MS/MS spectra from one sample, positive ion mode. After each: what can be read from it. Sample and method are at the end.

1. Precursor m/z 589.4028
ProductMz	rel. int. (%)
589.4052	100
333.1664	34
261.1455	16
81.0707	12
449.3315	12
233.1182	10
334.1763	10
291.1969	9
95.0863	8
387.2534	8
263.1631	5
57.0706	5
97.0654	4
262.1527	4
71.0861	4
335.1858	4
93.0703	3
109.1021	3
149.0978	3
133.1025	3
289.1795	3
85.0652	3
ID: Ion formula probably C33H58NaO7+. A better scan would help confirm this. Confidence 0.71. tR 5.8 min.
Assigned peaks: 589.4052 = C33H58NaO7+ (precursor) | 387.2534 = C22H36NaO4+ | 333.1664 = C17H26NaO5+ | 291.1969 = C18H27O3+ | 261.1455 = C14H22NaO3+ | 233.1182 = C14H17O3+ | 133.1025 = C10H13+ | 109.1021 = C8H13+ | 97.0654 = C6H9O+ | 95.0863 = C7H11+ | 93.0703 = C7H9+ | 85.0652 = C5H9O+ | 81.0707 = C6H9+ | 71.0861 = C5H11+ | 57.0706 = C4H9+

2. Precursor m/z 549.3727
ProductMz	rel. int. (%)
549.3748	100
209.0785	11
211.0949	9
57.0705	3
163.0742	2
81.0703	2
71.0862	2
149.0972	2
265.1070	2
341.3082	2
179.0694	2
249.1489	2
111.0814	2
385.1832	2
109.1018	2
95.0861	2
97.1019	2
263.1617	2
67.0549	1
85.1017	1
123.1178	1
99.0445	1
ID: Ion C30H54NaO7+, likely [M+Na]+ of C30H54O7; structure open. Another ion of the same compound would help confirm this. Confidence 0.71. tR 5.8 min.
Assigned peaks: 549.3748 = C30H54NaO7+ (precursor) | 249.1489 = C15H21O3+ | 209.0785 = C9H14NaO4+ | 123.1178 = C9H15+ | 111.0814 = C7H11O+ | 109.1018 = C8H13+ | 99.0445 = C5H7O2+ | 97.1019 = C7H13+ | 95.0861 = C7H11+ | 85.1017 = C6H13+ | 81.0703 = C6H9+ | 71.0862 = C5H11+ | 67.0549 = C5H7+ | 57.0705 = C4H9+

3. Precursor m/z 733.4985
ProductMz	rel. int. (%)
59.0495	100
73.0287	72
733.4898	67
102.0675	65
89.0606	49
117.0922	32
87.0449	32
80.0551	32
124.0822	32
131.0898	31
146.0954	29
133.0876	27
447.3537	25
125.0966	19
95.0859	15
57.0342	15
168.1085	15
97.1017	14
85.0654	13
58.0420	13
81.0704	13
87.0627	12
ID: Small ions: 117.0922 C6H13O2+, 97.1017 C7H13+, 95.0859 C7H11+, 89.0606 C4H9O2+, 87.0449 C4H7O2+, 81.0704 C6H9+, 73.0287 C3H5O2+, 59.0495 C3H7O+, 57.0342 C3H5O+. tR 5.8 min.

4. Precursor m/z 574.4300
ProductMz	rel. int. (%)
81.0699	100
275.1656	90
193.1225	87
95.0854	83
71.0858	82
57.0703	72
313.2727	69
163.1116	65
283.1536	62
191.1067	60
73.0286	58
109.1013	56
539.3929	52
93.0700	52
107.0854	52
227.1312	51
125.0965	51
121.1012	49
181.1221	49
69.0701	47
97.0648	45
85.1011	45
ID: The ion is C31H60NO8+. A better scan would help confirm this. Confidence 0.96. tR 5.7 min.
Assigned peaks: 539.3929 = C31H55O7+ | 313.2727 = C19H37O3+ | 283.1536 = C15H23O5+ | 275.1656 = C17H23O3+ | 193.1225 = C12H17O2+ | 191.1067 = C12H15O2+ | 181.1221 = C11H17O2+ | 163.1116 = C11H15O+ | 109.1013 = C8H13+ | 107.0854 = C8H11+ | 97.0648 = C6H9O+ | 95.0854 = C7H11+ | 93.0700 = C7H9+ | 85.1011 = C6H13+ | 81.0699 = C6H9+ | 73.0286 = C3H5O2+ | 71.0858 = C5H11+ | 69.0701 = C5H9+ | 57.0703 = C4H9+

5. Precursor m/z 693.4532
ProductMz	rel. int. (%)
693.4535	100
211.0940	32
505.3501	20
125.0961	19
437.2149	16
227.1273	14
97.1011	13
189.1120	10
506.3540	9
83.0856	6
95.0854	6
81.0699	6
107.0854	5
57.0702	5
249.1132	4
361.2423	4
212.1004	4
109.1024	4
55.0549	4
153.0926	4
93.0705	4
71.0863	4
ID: Ion formula probably C37H66NaO10+. tR 5.8 min.
Assigned peaks: 693.4535 = C37H66NaO10+ (precursor) | 437.2149 = C21H34NaO8+ | 249.1132 = C14H17O4+ | 211.0940 = C9H16NaO4+ | 189.1120 = C9H17O4+ | 109.1024 = C8H13+ | 107.0854 = C8H11+ | 97.1011 = C7H13+ | 95.0854 = C7H11+ | 93.0705 = C7H9+ | 83.0856 = C6H11+ | 81.0699 = C6H9+ | 71.0863 = C5H11+ | 57.0702 = C4H9+ | 55.0549 = C4H7+

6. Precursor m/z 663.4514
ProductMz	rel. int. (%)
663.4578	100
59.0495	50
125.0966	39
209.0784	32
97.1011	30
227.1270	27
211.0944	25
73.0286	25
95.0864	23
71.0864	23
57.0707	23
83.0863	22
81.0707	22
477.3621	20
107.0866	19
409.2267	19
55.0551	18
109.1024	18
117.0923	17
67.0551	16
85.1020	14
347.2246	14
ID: Small ions: 117.0923 C6H13O2+, 109.1024 C8H13+, 107.0866 C8H11+, 97.1011 C7H13+, 95.0864 C7H11+, 85.1020 C6H13+, 83.0863 C6H11+, 81.0707 C6H9+, 73.0286 C3H5O2+, 71.0864 C5H11+, 67.0551 C5H7+, 59.0495 C3H7O+, 57.0707 C4H9+, 55.0551 C4H7+. tR 5.8 min.

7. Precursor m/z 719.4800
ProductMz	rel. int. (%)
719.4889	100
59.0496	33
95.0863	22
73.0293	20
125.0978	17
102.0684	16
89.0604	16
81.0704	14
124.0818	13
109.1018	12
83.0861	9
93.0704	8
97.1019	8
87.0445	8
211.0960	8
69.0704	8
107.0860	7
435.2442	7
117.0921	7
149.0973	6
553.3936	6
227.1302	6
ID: Small ions: 117.0921 C6H13O2+, 109.1018 C8H13+, 107.0860 C8H11+, 97.1019 C7H13+, 95.0863 C7H11+, 93.0704 C7H9+, 89.0604 C4H9O2+, 87.0445 C4H7O2+, 83.0861 C6H11+, 81.0704 C6H9+, 73.0293 C3H5O2+, 69.0704 C5H9+, 59.0496 C3H7O+. tR 5.8 min.

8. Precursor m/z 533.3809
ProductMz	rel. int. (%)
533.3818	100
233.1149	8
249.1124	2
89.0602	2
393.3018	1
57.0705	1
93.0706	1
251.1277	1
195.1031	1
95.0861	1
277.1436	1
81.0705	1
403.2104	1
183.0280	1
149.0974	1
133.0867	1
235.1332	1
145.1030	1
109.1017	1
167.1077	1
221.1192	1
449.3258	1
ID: Ion formula probably C30H54NaO6+. Another ion of the same compound would help confirm this. Confidence 0.73. tR 5.8 min.
Assigned peaks: 533.3818 = C30H54NaO6+ (precursor) | 393.3018 = C24H41O4+ | 277.1436 = C16H21O4+ | 251.1277 = C14H19O4+ | 249.1124 = C14H17O4+ | 235.1332 = C14H19O3+ | 221.1192 = C13H17O3+ | 195.1031 = C11H15O3+ | 167.1077 = C10H15O2+ | 109.1017 = C8H13+ | 95.0861 = C7H11+ | 93.0706 = C7H9+ | 81.0705 = C6H9+ | 57.0705 = C4H9+

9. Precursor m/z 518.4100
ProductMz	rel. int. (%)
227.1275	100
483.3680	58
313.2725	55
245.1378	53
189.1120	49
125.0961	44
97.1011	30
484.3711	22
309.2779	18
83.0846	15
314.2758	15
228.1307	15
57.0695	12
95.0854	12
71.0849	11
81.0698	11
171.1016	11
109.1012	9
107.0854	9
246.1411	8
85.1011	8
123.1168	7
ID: Ion formula probably C28H56NO7+. tR 5.7 min.
Assigned peaks: 483.3680 = C28H51O6+ | 313.2725 = C19H37O3+ | 309.2779 = C20H37O2+ | 245.1378 = C12H21O5+ | 227.1275 = C12H19O4+ | 189.1120 = C9H17O4+ | 171.1016 = C9H15O3+ | 123.1168 = C9H15+ | 109.1012 = C8H13+ | 107.0854 = C8H11+ | 97.1011 = C7H13+ | 95.0854 = C7H11+ | 85.1011 = C6H13+ | 83.0846 = C6H11+ | 81.0698 = C6H9+ | 71.0849 = C5H11+ | 57.0695 = C4H9+

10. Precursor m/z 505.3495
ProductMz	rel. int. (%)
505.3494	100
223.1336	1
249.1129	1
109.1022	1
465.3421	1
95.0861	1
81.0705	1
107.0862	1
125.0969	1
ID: Ion C28H50NaO6+, likely [M+Na]+ of C28H50O6; structure open. A better scan would help confirm this. Confidence 0.80. tR 5.8 min.
Assigned peaks: 505.3494 = C28H50NaO6+ (precursor) | 249.1129 = C14H17O4+ | 223.1336 = C13H19O3+ | 109.1022 = C8H13+ | 107.0862 = C8H11+ | 95.0861 = C7H11+ | 81.0705 = C6H9+

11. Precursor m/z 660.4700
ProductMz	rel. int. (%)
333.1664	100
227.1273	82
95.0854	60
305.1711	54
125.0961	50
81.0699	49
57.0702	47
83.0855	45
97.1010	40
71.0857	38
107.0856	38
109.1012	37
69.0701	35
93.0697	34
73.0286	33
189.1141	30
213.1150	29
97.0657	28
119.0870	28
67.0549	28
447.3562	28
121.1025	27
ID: Ion formula probably C35H66NO10+. Likely class: Glycerolipids. A better scan would help confirm this. Confidence 0.88. tR 5.7 min.
Assigned peaks: 227.1273 = C12H19O4+ | 119.0870 = C9H11+ | 109.1012 = C8H13+ | 107.0856 = C8H11+ | 97.1010 = C7H13+ | 97.0657 = C6H9O+ | 95.0854 = C7H11+ | 93.0697 = C7H9+ | 83.0855 = C6H11+ | 81.0699 = C6H9+ | 73.0286 = C3H5O2+ | 71.0857 = C5H11+ | 69.0701 = C5H9+ | 67.0549 = C5H7+ | 57.0702 = C4H9+

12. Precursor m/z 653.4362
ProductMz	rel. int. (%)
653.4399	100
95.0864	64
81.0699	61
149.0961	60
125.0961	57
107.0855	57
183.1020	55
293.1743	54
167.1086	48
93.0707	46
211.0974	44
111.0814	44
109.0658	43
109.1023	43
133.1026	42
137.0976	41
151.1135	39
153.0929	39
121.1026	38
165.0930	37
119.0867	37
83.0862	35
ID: Small ions: 109.1023 C8H13+, 109.0658 C7H9O+, 107.0855 C8H11+, 95.0864 C7H11+, 93.0707 C7H9+, 83.0862 C6H11+, 81.0699 C6H9+. tR 5.7 min.

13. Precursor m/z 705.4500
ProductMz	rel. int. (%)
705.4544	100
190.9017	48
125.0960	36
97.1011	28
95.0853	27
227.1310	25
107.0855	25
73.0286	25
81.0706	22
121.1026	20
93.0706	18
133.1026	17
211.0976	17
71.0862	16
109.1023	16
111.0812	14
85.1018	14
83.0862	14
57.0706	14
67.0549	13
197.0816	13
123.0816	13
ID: Ion formula probably C38H66NaO10+. Another ion of the same compound would help confirm this. Confidence 0.76. tR 5.8 min.
Assigned peaks: 705.4544 = C38H66NaO10+ (precursor) | 211.0976 = C11H15O4+ | 197.0816 = C10H13O4+ | 133.1026 = C10H13+ | 111.0812 = C7H11O+ | 109.1023 = C8H13+ | 107.0855 = C8H11+ | 97.1011 = C7H13+ | 95.0853 = C7H11+ | 93.0706 = C7H9+ | 85.1018 = C6H13+ | 83.0862 = C6H11+ | 81.0706 = C6H9+ | 73.0286 = C3H5O2+ | 71.0862 = C5H11+ | 67.0549 = C5H7+ | 57.0706 = C4H9+

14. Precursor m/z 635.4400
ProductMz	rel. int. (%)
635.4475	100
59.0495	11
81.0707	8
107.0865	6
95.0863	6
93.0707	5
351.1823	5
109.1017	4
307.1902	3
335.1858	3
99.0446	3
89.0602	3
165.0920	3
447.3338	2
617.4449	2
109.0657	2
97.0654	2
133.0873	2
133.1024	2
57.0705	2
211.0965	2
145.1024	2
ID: Small ions: 109.1017 C8H13+, 107.0865 C8H11+, 95.0863 C7H11+, 93.0707 C7H9+, 89.0602 C4H9O2+, 81.0707 C6H9+, 59.0495 C3H7O+, 57.0705 C4H9+. tR 5.8 min.

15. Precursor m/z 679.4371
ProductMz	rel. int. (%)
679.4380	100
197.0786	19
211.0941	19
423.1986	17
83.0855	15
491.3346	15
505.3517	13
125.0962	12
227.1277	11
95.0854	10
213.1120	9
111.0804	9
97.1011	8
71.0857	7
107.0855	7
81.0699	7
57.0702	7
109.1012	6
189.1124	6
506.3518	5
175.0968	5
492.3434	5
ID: Ion formula probably C36H64NaO10+. tR 5.7 min.
Assigned peaks: 679.4380 = C36H64NaO10+ (precursor) | 423.1986 = C20H32NaO8+ | 227.1277 = C12H19O4+ | 213.1120 = C11H17O4+ | 211.0941 = C9H16NaO4+ | 197.0786 = C8H14NaO4+ | 189.1124 = C9H17O4+ | 175.0968 = C8H15O4+ | 111.0804 = C7H11O+ | 109.1012 = C8H13+ | 107.0855 = C8H11+ | 97.1011 = C7H13+ | 95.0854 = C7H11+ | 83.0855 = C6H11+ | 81.0699 = C6H9+ | 71.0857 = C5H11+ | 57.0702 = C4H9+

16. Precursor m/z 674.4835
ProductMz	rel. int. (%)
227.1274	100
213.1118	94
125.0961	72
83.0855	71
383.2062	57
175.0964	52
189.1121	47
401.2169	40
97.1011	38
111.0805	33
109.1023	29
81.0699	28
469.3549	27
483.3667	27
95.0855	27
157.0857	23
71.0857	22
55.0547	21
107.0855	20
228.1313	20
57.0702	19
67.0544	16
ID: Ion formula probably C36H68NO10+. tR 5.8 min.
Assigned peaks: 483.3667 = C28H51O6+ | 469.3549 = C27H49O6+ | 401.2169 = C20H33O8+ | 227.1274 = C12H19O4+ | 213.1118 = C11H17O4+ | 189.1121 = C9H17O4+ | 175.0964 = C8H15O4+ | 157.0857 = C8H13O3+ | 111.0805 = C7H11O+ | 109.1023 = C8H13+ | 107.0855 = C8H11+ | 97.1011 = C7H13+ | 95.0855 = C7H11+ | 83.0855 = C6H11+ | 81.0699 = C6H9+ | 71.0857 = C5H11+ | 67.0544 = C5H7+ | 57.0702 = C4H9+ | 55.0547 = C4H7+

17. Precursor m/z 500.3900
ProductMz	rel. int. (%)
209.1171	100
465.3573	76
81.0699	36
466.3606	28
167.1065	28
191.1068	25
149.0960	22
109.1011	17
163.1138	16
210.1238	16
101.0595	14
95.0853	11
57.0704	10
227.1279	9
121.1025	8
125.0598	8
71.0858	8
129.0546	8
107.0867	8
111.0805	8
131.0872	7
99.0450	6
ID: Ion C28H54NO6+, likely [M+NH4]+ of C28H50O6; structure open. A better scan would help confirm this. Confidence 0.77. tR 5.8 min.
Assigned peaks: 465.3573 = C28H49O5+ | 227.1279 = C12H19O4+ | 209.1171 = C12H17O3+ | 191.1068 = C12H15O2+ | 167.1065 = C10H15O2+ | 129.0546 = C6H9O3+ | 125.0598 = C7H9O2+ | 111.0805 = C7H11O+ | 109.1011 = C8H13+ | 107.0867 = C8H11+ | 101.0595 = C5H9O2+ | 99.0450 = C5H7O2+ | 95.0853 = C7H11+ | 81.0699 = C6H9+ | 71.0858 = C5H11+ | 57.0704 = C4H9+

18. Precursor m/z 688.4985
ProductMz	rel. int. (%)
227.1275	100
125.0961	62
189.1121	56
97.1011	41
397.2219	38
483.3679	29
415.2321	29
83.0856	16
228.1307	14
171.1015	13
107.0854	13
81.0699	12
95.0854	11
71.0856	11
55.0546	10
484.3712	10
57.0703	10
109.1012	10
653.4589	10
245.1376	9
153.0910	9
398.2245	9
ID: Ion formula probably C37H70NO10+. tR 5.8 min.
Assigned peaks: 653.4589 = C37H65O9+ | 483.3679 = C28H51O6+ | 415.2321 = C21H35O8+ | 245.1376 = C12H21O5+ | 227.1275 = C12H19O4+ | 189.1121 = C9H17O4+ | 171.1015 = C9H15O3+ | 153.0910 = C9H13O2+ | 109.1012 = C8H13+ | 107.0854 = C8H11+ | 97.1011 = C7H13+ | 95.0854 = C7H11+ | 83.0856 = C6H11+ | 81.0699 = C6H9+ | 71.0856 = C5H11+ | 57.0703 = C4H9+ | 55.0546 = C4H7+

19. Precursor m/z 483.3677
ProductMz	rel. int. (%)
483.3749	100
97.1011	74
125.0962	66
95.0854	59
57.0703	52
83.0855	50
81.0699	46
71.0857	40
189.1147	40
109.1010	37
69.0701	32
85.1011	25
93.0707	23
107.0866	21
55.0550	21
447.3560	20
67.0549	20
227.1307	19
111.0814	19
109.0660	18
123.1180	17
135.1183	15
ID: Small ions: 123.1180 C9H15+, 111.0814 C7H11O+, 109.0660 C7H9O+, 107.0866 C8H11+, 97.1011 C7H13+, 93.0707 C7H9+, 85.1011 C6H13+, 83.0855 C6H11+, 81.0699 C6H9+, 71.0857 C5H11+, 69.0701 C5H9+, 67.0549 C5H7+, 57.0703 C4H9+, 55.0550 C4H7+. tR 5.7 min.

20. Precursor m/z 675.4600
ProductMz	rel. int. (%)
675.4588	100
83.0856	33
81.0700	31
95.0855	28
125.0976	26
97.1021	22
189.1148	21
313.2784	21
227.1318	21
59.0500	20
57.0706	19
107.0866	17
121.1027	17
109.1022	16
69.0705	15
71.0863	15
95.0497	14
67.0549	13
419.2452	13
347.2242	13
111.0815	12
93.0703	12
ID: Ion formula probably C34H68NaO11+. Another ion of the same compound would help confirm this. Confidence 0.76. tR 5.8 min.
Assigned peaks: 675.4588 = C34H68NaO11+ (precursor) | 347.2242 = C21H31O4+ | 111.0815 = C7H11O+ | 109.1022 = C8H13+ | 107.0866 = C8H11+ | 97.1021 = C7H13+ | 95.0855 = C7H11+ | 95.0497 = C6H7O+ | 93.0703 = C7H9+ | 83.0856 = C6H11+ | 81.0700 = C6H9+ | 71.0863 = C5H11+ | 69.0705 = C5H9+ | 67.0549 = C5H7+ | 59.0500 = C3H7O+ | 57.0706 = C4H9+

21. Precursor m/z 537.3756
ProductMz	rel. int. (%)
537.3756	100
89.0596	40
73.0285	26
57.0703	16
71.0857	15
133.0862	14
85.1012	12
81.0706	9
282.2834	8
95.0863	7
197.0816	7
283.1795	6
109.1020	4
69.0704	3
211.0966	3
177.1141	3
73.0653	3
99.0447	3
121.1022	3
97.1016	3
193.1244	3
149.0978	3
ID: Ion formula probably C29H54NaO7+. tR 5.8 min.
Assigned peaks: 537.3756 = C29H54NaO7+ (precursor) | 211.0966 = C11H15O4+ | 197.0816 = C10H13O4+ | 109.1020 = C8H13+ | 99.0447 = C5H7O2+ | 97.1016 = C7H13+ | 95.0863 = C7H11+ | 85.1012 = C6H13+ | 81.0706 = C6H9+ | 73.0653 = C4H9O+ | 73.0285 = C3H5O2+ | 71.0857 = C5H11+ | 69.0704 = C5H9+ | 57.0703 = C4H9+

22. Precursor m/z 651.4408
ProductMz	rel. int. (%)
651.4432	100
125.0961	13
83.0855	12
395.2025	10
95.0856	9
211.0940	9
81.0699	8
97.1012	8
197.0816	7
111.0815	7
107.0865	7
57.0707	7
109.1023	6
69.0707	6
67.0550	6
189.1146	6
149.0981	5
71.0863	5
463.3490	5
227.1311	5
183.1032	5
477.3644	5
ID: Ion formula probably C35H64NaO9+. tR 5.8 min.
Assigned peaks: 651.4432 = C35H64NaO9+ (precursor) | 395.2025 = C19H32NaO7+ | 211.0940 = C9H16NaO4+ | 197.0816 = C10H13O4+ | 111.0815 = C7H11O+ | 109.1023 = C8H13+ | 107.0865 = C8H11+ | 97.1012 = C7H13+ | 95.0856 = C7H11+ | 83.0855 = C6H11+ | 81.0699 = C6H9+ | 71.0863 = C5H11+ | 69.0707 = C5H9+ | 67.0550 = C5H7+ | 57.0707 = C4H9+

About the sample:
Species: Homo sapiens
Instrument: Q Exactive
Preparation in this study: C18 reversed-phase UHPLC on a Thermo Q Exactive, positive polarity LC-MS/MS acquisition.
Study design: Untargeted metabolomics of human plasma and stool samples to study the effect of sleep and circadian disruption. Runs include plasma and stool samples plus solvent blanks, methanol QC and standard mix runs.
Method: C18 RP-UHPLC, positive mode, Q Exactive
Material: feces
Dataset: ONR HumanStudy
Tags: Sleep
